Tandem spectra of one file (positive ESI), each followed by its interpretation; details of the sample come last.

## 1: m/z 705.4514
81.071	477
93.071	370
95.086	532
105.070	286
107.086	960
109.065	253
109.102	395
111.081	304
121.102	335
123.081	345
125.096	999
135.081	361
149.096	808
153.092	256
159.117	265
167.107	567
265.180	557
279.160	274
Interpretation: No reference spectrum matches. Tentative formulas, best first: C47H61O5+ (64% of fragment height). Small ions: 167.107 C10H15O2+, 159.117 C12H15+, 149.096 C10H13O+, 135.081 C9H11O+, 125.096 C8H13O+, 123.081 C8H11O+, 121.102 C9H13+, 109.065 C7H9O+, 107.086 C8H11+, 105.070 C8H9+. Elutes at 13.8 min.

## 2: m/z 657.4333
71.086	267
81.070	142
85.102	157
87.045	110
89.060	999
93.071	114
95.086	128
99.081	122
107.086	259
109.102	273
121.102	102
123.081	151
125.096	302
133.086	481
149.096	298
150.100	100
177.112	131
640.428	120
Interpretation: Tentatively C=CC=CCCC1OC2CCC3(C)OC4C(O)CC5(C)OC(CCC=C(C)C(C)=CC=O)C(C)CC5OC4CC3OC2CCC1(C)O or a related isomer (C39H60O8, [M+H]+). Estimated probability 0.50. Elutes at 13.7 min.
Assigned peaks: 149.096 C10H13O+; 125.096 C8H13O+; 123.081 C8H11O+; 121.102 C9H13+; 109.102 C8H13+; 107.086 C8H11+; 99.081 C6H11O+; 95.086 C7H11+; 93.071 C7H9+; 87.045 C4H7O2+; 85.102 C6H13+; 81.070 C6H9+; 71.086 C5H11+
Possible structures for C39H60O8 [M+H]+ (probability): C=CC=CCCC1OC2CCC3(C)OC4C(O)CC5(C)OC(CCC=C(C)C(C)=CC=O)C(C)CC5OC4CC3OC2CCC1(C)O (0.29); C=CC=CCCC1CC(C)(O)CC2OC3CC4OC5CC(C)C(CCC=C(C)C(C)=CC=O)OC5(C)CC(O)C4OC3(C)CCC2O1 (0.09); other (0.62)

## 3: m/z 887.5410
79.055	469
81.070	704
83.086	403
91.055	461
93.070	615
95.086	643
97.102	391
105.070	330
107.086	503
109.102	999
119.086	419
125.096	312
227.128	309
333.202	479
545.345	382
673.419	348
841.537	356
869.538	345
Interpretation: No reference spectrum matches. No formula scored well. Mass differences fit CH2O2 to 841.537. Small ions: 125.096 C8H13O+, 119.086 C9H11+, 109.102 C8H13+, 107.086 C8H11+, 105.070 C8H9+, 97.102 C7H13+, 95.086 C7H11+, 93.070 C7H9+. Elutes at 13.8 min.

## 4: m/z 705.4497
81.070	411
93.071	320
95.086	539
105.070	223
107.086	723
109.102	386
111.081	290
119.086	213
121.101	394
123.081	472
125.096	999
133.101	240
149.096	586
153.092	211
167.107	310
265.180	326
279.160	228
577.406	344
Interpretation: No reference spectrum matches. Tentative formulas, best first: C47H61O5+ (86% of fragment height). Small ions: 153.092 C9H13O2+, 149.096 C10H13O+, 133.101 C10H13+, 125.096 C8H13O+, 123.081 C8H11O+, 121.101 C9H13+, 119.086 C9H11+, 111.081 C7H11O+, 107.086 C8H11+, 105.070 C8H9+, 95.086 C7H11+, 81.070 C6H9+. Elutes at 13.8 min.

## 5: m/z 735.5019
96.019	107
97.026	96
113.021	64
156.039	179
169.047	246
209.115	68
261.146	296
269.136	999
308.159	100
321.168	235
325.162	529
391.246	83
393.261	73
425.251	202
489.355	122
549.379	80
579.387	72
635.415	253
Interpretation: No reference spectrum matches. Tentative formulas, best first: C40H72NaO10+ (100% of fragment height). Elutes at 13.9 min.

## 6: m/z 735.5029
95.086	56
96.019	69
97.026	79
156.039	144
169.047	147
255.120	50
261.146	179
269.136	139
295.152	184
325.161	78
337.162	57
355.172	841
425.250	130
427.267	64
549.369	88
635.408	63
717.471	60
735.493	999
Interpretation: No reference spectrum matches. No formula scored well. Small ions: 95.086 C7H11+. Elutes at 14.2 min.

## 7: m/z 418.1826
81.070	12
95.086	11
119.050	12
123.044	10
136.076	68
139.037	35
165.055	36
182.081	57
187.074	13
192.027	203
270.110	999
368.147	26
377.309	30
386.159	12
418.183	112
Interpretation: C20H29NNaO7+; most likely C20H29NO7 as [M+Na]+. No structure assigned. Estimated probability 0.89. Elutes at 13.9 min.
Assigned peaks: 418.183 precursor; 270.110 C14H17NNaO3+; 192.027 C7H7NNaO4+; 182.081 C9H12NO3+; 136.076 C8H10NO+

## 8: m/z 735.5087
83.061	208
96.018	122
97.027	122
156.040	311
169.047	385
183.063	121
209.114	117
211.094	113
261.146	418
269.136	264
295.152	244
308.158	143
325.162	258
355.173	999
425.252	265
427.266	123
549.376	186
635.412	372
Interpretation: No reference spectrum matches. No formula scored well. Elutes at 14.1 min.

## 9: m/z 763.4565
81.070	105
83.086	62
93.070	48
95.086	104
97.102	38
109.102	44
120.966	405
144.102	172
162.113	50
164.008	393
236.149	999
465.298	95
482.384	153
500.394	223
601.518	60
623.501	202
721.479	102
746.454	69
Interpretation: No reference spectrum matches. No formula scored well. Small ions: 162.113 C7H16NO3+, 144.102 C7H14NO2+, 95.086 C7H11+. Elutes at 13.9 min.

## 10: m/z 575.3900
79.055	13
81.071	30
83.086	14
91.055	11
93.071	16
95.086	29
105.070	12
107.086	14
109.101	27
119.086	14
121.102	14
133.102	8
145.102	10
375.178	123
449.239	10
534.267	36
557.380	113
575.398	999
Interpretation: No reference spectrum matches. Tentative formulas, best first: C32H56NaO7+ (65% of fragment height). Mass differences fit H2O to 557.380. Small ions: 145.102 C11H13+, 133.102 C10H13+, 121.102 C9H13+, 119.086 C9H11+, 109.101 C8H13+, 107.086 C8H11+, 105.070 C8H9+, 95.086 C7H11+. Elutes at 13.8 min.

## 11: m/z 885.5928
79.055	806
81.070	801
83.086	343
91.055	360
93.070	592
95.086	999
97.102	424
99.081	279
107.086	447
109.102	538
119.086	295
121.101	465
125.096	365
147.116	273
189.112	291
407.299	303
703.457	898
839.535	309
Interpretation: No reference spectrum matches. No formula scored well. Small ions: 125.096 C8H13O+, 121.101 C9H13+, 119.086 C9H11+, 109.102 C8H13+, 107.086 C8H11+, 95.086 C7H11+, 93.070 C7H9+, 91.055 C7H7+, 83.086 C6H11+. Elutes at 14.1 min.

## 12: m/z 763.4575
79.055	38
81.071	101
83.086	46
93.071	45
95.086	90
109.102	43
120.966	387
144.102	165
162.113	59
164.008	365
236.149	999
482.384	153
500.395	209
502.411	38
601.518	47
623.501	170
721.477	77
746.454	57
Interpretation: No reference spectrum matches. No formula scored well. Small ions: 162.113 C7H16NO3+, 144.102 C7H14NO2+, 95.086 C7H11+. Elutes at 13.8 min.

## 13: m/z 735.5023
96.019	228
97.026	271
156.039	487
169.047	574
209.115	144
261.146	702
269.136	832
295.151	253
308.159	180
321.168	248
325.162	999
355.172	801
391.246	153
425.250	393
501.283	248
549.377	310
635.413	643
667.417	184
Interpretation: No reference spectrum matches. No formula scored well. Elutes at 14.0 min.

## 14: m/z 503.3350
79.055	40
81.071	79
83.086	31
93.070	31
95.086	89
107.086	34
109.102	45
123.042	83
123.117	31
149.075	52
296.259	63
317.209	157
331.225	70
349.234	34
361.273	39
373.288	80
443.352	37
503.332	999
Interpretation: Reads as siloxane background ion. This scan alone may not settle the call. Estimated probability 0.93. Elutes at 14.0 min.

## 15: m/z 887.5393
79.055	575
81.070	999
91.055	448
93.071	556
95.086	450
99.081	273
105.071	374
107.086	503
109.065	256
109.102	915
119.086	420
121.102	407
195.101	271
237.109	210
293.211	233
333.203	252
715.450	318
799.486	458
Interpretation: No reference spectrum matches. No formula scored well. Small ions: 121.102 C9H13+, 109.065 C7H9O+, 81.070 C6H9+. Elutes at 14.1 min.

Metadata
Sample origin: Streptomyces clavuligerus
Genotype: wild type
Strain: ATCC 27064
Data set: Streptomyces clavuligerus Lab
Keywords: Specialized metabolites
Repository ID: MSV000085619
